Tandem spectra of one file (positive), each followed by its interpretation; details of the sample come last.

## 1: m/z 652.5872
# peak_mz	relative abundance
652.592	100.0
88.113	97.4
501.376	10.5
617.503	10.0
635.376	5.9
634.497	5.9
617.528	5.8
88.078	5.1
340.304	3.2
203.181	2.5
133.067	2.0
Fragments with one fitting formula: 88.113 C5H14N+. Candidate ion formulas, none certain: C40H78NO5+ (score 0.25, explains 36%). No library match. RT = 6.9 min

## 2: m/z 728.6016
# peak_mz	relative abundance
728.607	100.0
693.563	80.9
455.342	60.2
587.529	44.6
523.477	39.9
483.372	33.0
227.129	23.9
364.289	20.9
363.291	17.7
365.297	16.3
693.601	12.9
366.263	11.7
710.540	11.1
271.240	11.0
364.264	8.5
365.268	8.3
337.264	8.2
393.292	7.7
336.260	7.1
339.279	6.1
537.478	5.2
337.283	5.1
Ion formula probably C42H82NO8+. A better scan would help confirm this. RT = 6.9 min

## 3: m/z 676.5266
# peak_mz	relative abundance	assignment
676.531	100.0	precursor
313.273	29.8	C19H37O3+
364.260	29.2	C18H39NO4P+
535.505	12.7
616.198	6.5
285.254	5.2
436.295	3.7
392.280	2.6
659.502	1.1
658.524	1.1
88.109	0.8
Tentatively the lipid PE O-32:1 (C37H74NO7P, [M+H]+). RT = 6.9 min

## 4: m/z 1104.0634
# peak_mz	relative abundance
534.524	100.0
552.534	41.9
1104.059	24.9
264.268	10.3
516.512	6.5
Ion formula probably C70H139N2O6+. Much of the strong signal is not assigned to this ion. RT = 7.0 min

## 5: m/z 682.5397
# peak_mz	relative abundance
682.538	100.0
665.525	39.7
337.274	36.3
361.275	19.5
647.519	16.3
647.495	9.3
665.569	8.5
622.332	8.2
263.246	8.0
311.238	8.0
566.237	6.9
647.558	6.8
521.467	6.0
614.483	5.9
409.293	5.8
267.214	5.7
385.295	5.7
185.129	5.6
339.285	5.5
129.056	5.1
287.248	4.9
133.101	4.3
Ion formula probably C43H72NO5+. RT = 7.1 min

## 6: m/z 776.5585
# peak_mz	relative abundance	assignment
776.557	100.0	precursor
385.278	28.8	C28H35N+•
392.292	18.3	C20H43NO4P+
635.533	7.7
591.552	2.2
508.277	2.0
591.528	1.8
430.369	1.3	C28H48NO2+
294.308	1.3
387.288	1.3	C25H39O3+
354.277	1.2
741.628	1.2
135.115	1.1
307.301	1.1
758.541	0.9
733.504	0.9
184.072	0.7
741.566	0.6
Tentatively the lipid PE O-40:7 (C45H78NO7P, [M+H]+). RT = 7.1 min

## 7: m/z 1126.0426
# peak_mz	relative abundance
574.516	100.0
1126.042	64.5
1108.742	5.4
Ion formula probably C70H138N2NaO6+. Another ion of the same compound would help confirm this. Much of the strong signal is not assigned to this ion. RT = 7.1 min

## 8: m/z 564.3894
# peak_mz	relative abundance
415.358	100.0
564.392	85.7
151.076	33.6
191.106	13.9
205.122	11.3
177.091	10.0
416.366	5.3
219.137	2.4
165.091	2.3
Candidate ion formulas, none certain: C32H54NO7+ (score 0.67, explains 91%). If C32H54NO7+: fragment formulas: 415.358 C28H47O2+, 205.122 C13H17O2+, 191.106 C12H15O2+, 177.091 C11H13O2+, 151.076 C9H11O2+. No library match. RT = 7.1 min

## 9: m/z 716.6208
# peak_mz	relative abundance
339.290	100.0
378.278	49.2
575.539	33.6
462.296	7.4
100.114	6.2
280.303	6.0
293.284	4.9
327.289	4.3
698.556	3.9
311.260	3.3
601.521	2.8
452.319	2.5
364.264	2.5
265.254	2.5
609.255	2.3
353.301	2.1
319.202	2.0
Candidate ion formulas, none certain: C45H82NO5+ (score 0.18, explains 68%). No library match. RT = 7.2 min

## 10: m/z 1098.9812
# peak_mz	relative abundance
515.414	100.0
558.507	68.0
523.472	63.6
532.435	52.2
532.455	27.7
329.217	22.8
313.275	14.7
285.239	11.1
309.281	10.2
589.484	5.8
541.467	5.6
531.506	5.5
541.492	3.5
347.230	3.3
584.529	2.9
Composition C66H132NO10+; not identified further. Another ion of the same compound would help confirm this. RT = 7.3 min

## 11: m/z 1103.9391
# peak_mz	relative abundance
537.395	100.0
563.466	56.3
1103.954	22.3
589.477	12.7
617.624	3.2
Composition C66H128NaO10+; not identified further. Another ion of the same compound would help confirm this. Much of the strong signal is not assigned to this ion. RT = 7.3 min

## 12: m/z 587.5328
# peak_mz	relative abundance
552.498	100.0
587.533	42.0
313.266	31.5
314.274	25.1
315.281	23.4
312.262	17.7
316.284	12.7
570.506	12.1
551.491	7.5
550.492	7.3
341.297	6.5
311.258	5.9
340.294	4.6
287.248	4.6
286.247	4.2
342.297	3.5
Mass differences fit NH3 to 570.506, H2O + NH3 to 552.498. No formula scored well. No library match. RT = 7.3 min

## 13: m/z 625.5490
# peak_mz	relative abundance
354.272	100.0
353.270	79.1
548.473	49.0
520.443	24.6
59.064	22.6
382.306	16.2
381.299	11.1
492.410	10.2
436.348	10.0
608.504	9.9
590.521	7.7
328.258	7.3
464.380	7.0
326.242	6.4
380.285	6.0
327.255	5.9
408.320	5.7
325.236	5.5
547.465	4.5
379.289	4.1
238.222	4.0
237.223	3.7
Composition C37H73N2O5+; not identified further. Another ion of the same compound would help confirm this. RT = 7.3 min

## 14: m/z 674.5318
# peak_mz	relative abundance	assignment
674.538	100.0	precursor
379.283	15.4	C23H39O4+
377.273	14.2
657.513	12.7	C41H69O6+ loss of NH3
407.314	9.5	C25H43O4+
597.499	7.1
639.532	6.1
405.300	5.7	C25H41O4+
657.552	5.6
569.450	5.4
589.486	4.5
261.224	4.2
313.277	3.9	C22H35N+•
429.380	3.6
381.301	3.0	C23H41O4+
592.484	2.7	C40H64O3+•
597.479	2.2	C38H63NO4+•
589.465	2.2	C40H61O3+ loss of CH11NO3
639.489	1.9
337.264	1.8
569.466	1.7
205.163	1.7
Ion formula probably C41H72NO6+. A better scan would help confirm this. RT = 7.3 min

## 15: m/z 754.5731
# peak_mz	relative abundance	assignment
754.575	100.0	precursor
363.290	51.9	C23H39O3+
392.294	25.6
613.556	16.8	C41H73O3+ loss of C2H8NO4P
391.321	12.4	C25H43O3+
364.262	4.5
486.298	3.3	C25H45NO6P+
294.314	2.4	C20H40N+
736.560	2.1
307.300	1.6
Tentatively the lipid PE O-38:4 (C43H80NO7P, [M+H]+). RT = 7.3 min

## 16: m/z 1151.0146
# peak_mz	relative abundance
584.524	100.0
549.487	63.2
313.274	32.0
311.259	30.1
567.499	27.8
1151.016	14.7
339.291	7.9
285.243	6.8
Composition C70H136NO10+; not identified further. Another ion of the same compound would help confirm this. Much of the strong signal is not assigned to this ion. RT = 7.3 min

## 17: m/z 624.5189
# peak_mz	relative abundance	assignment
624.519	100.0	precursor
407.315	79.0	C25H43O4+
519.440	78.8	C33H59O4+ loss of C4H11NO2
327.253	66.7	C19H35O4+
379.284	32.1	C23H39O4+
353.269	30.9	C21H37O4+
547.471	23.3	C35H63O4+ loss of C2H7NO2
381.301	14.0	C23H41O4+
263.237	9.2	C18H31O+
491.407	5.3	C31H55O4+ loss of C6H15NO2
325.237	5.1	C19H33O4+
435.347	4.5	C27H47O4+ loss of C10H23NO2
607.492	4.0	C37H67O6+ loss of NH3
409.330	3.3	C25H45O4+
183.173	2.6
589.505	2.6
437.363	2.6
245.226	2.5
463.377	2.5
Likely formula C37H66O6 ([M+NH4]+, ion C37H70NO6+). Class: Glycerolipids. RT = 7.4 min

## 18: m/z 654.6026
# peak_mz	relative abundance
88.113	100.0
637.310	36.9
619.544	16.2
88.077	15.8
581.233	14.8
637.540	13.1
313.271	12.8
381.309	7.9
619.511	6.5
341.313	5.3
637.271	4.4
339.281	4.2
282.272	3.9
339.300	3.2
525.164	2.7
Ion formula probably C40H80NO5+. A better scan would help confirm this. RT = 7.4 min

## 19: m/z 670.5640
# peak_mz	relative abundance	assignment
670.557	100.0	precursor
549.474	28.9	C31H65O7+ loss of C8H11N
523.479	24.8	C36H61NO+•
397.296	19.7	C23H41O5+
325.275	12.4	C20H37O3+
425.323	11.7
551.491	8.9
381.297	5.9
311.258	5.3	C19H35O3+
635.529	5.1	C39H71O6+ loss of H2O + NH3
355.282	4.3
399.313	4.0	C23H43O5+
385.277	3.9
353.280	3.8
293.228	3.4	C22H29+
371.315	2.9	C22H43O4+
653.515	2.6
551.510	2.4
237.225	2.3
325.252	1.8	C23H33O+
313.288	1.8	C23H37+
239.234	1.6
Ion formula probably C39H76NO7+. Class: Glycerolipids. A better scan would help confirm this. RT = 7.4 min

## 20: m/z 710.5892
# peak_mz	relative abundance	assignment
710.591	100.0	precursor
521.455	33.1	C33H61O4+ loss of C9H19NO3
437.328	18.9	C26H45O5+
493.389	17.0	C30H53O5+
465.354	15.8
411.310	13.2	C24H43O5+
439.341	12.7	C26H47O5+
549.485	9.0	C35H65O4+ loss of C7H15NO3
467.373	8.3	C28H51O5+
693.542	5.5
669.232	3.7
437.287	2.9
675.531	2.9
708.262	2.6
577.509	2.6
693.574	2.3
337.278	1.8
549.510	1.7
657.489	1.7
436.303	1.6
389.303	1.4
339.285	1.4
Ion formula probably C42H80NO7+. RT = 7.4 min

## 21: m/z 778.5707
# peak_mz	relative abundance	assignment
778.579	100.0	precursor
387.289	28.1	C25H39O3+
392.291	11.7	C20H43NO4P+
637.558	8.1	C43H73O3+ loss of C2H8NO4P
489.392	3.9	C31H53O4+
573.493	3.2
743.626	3.2
743.596	2.8
575.496	2.7
473.331	2.7
311.254	2.4
505.362	2.3	C27H54O6P+
510.302	2.2
549.482	2.1
599.509	1.9
307.300	1.7	C21H39O+
603.535	1.7	C39H71O4+ loss of C6H10NO3P
479.328	1.7	C28H48O4P+
761.603	1.6
761.634	1.5
533.377	1.4	C32H54O4P+
481.347	1.3	C28H50O4P+
Likely formula C45H80NO7P ([M+H]+, ion C45H81NO7P+). Class: Glycerophospholipids. RT = 7.4 min

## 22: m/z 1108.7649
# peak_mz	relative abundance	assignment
1108.768	100.0	precursor
1090.756	56.3	C58H108NO17+ loss of H2O
604.601	46.2
928.711	10.5	C52H98NO12+ loss of C6H12O6
264.270	6.1	C18H34N+
622.607	5.5
946.704	5.4
586.596	4.9
766.684	3.0
928.679	3.0	C51H94NO13+ loss of C7H16O5
946.731	2.4	C56H100NO10+ loss of C2H10O8
236.240	2.3
766.646	1.9
588.622	1.8
622.630	1.5
446.401	1.5
Likely formula C58H109NO18 ([M+H]+, ion C58H110NO18+). Class: Sphingolipids. RT = 7.4 min.
Possible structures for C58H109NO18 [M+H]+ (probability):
- CCCCCCCCCCCCCC=CC(O)C(COC1OC(CO)C(OC2OC(CO)C(OC3OC(CO)C(O)C(O)C3O)C(O)C2O)C(O)C1O)NC(=O)CCCCCCCCCCCCCCCCCCCCC: 0.29
- CCCCCCCCCCCCCC=CC(O)C(COC1OC(COC2OC(CO)C(OC3OC(CO)C(O)C(O)C3O)C(O)C2O)C(O)C(O)C1O)NC(=O)CCCCCCCCCCCCCCCCCCCCC: 0.10
- iGb3Cer d18:1/22:0, CCCCCCCCCCCCCC=CC(O)C(COC1OC(CO)C(OC2OC(CO)C(O)C(OC3OC(CO)C(O)C(O)C3O)C2O)C(O)C1O)NC(=O)CCCCCCCCCCCCCCCCCCCCC: 0.06
- none of these: 0.55

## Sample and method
Source: Homo sapiens
Sample: dose: 1 uM; method: positive ion mode; material: white adipose tissue; time: 7 days
Dataset: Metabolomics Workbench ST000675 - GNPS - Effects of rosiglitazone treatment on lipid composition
